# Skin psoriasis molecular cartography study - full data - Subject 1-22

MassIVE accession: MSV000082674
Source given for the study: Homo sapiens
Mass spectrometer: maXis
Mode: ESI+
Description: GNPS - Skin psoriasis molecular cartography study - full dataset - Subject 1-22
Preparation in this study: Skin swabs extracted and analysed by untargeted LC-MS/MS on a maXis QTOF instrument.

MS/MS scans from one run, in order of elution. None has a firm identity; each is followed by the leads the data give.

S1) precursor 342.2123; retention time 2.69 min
strong (>30%): 209.1026 [C8H17O6+] 325.1847 [C14H29O8+ loss of NH3]
medium (5-30%): 103.0398 [C4H7O3+] 163.0947 181.0489 [C9H9O4+] 191.0916 210.1058 267.1429 [C11H23O7+ loss of C3H9NO] 305.1596 326.1909
weak (<5%): 87.0437 89.0593 103.0747 117.0905 [C6H13O2+] 133.0869 161.1181 [C8H17O3+] 163.0751 [C10H11O2+] 232.1311 249.1303 307.1744 [C14H27O7+ loss of H2O + NH3] 323.1557 323.2136
Result: Ion formula probably C14H32NO8+. The call may need more than this one scan.

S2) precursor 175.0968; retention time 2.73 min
strong (>30%): 157.0858 [C8H13O3+ loss of H2O] 175.0971 [precursor]
medium (5-30%): 111.0797 [C7H11O+ loss of CH2O2 + H2O]
weak (<5%): 83.0857 [C6H11+ loss of C2H4O4] 91.0630 93.0710 [C7H9+ loss of CH6O4] 96.0916 97.0618 113.0972 [C7H13O+ loss of CH2O3] 114.0921 121.0615 123.1143 129.0903 [C7H13O2+ loss of CH2O2] 131.0859 139.0770 143.0317 156.0738 157.1245 158.0888 159.0996
Result: [M+H]+ of C8H14O4; best candidate, uncertain: Suberic acid, O=C(O)CCCCCCC(=O)O. A better scan would help confirm this.
Ranked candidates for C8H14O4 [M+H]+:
- Suberic acid, O=C(O)CCCCCCC(=O)O 56%
- other 44%

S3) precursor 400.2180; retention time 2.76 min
strong (>30%): 103.0386 [C4H7O3+] 191.0910 [C8H15O5+] 279.1426 [C12H23O7+] 337.1852 [C15H29O8+ loss of CH5NO2] 341.1808 [C14H29O9+ loss of C2H5NO] 383.1924 [C16H31O10+ loss of NH3] 400.2175 [precursor]
medium (5-30%): 87.0437 [C4H7O2+] 103.0727 113.0608 [C6H9O2+] 131.0684 133.0850 [C6H13O3+] 147.0641 [C6H11O4+] 163.0932 177.1130 [C8H17O4+] 235.1169 [C10H19O6+] 266.1491 [C15H22O4+•] 297.1544 [C12H25O8+] 307.1758 [C14H27O7+ loss of C2H7NO3] 338.1906 342.1772 [C13H28NO9+ loss of C3H6O] 365.1784 [C16H29O9+ loss of H2O + NH3]
Result: Ion formula probably C16H34NO10+.

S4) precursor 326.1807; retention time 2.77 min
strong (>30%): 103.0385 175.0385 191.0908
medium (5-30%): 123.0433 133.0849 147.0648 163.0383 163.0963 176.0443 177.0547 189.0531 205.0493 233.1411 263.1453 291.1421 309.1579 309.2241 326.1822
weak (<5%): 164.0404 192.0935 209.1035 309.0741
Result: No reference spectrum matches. Formula: undetermined. Mass differences fit H2O + NH3 to 291.1421. Low-mass fragments fit 103.0385 C4H7O3+.

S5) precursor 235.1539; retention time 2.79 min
strong (>30%): 125.0960 [C8H13O+] 143.1069 [C8H15O2+ loss of C3H8O3] 217.1062 217.1427 [C11H21O4+ loss of H2O]
medium (5-30%): 97.1007 [C7H13+] 107.0860 [C8H11+] 155.0717 173.0817 [C8H13O4+ loss of C3H10O] 217.0759 218.1096 218.1460 219.1167
weak (<5%): 99.0797 111.0437 [C6H7O2+] 126.0991 144.1075 175.1035 189.0905 199.0640 199.0949 199.1339 201.1270
Result: Tentatively the lipid MG 8:0;O (C11H22O5, [M+H]+).

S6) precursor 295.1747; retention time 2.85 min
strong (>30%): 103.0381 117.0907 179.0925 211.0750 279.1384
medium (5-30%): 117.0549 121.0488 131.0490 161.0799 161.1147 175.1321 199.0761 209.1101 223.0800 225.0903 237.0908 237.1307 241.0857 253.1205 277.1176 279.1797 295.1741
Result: C13H27O7+; most likely C13H26O7 as [M+H]+. No structure assigned.

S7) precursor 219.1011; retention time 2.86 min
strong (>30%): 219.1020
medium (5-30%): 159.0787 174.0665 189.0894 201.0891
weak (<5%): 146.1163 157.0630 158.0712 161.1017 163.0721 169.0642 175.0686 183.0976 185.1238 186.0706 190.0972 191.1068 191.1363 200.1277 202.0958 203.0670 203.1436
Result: Ion formula C13H15O3+; adduct and structure open. A better scan would help confirm this.

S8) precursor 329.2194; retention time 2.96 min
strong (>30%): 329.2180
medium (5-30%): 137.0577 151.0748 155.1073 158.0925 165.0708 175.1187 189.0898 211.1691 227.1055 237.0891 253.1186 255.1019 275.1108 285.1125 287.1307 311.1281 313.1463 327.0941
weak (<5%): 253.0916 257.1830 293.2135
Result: Ion formula probably C15H29N4O4+. A better scan would help confirm this.
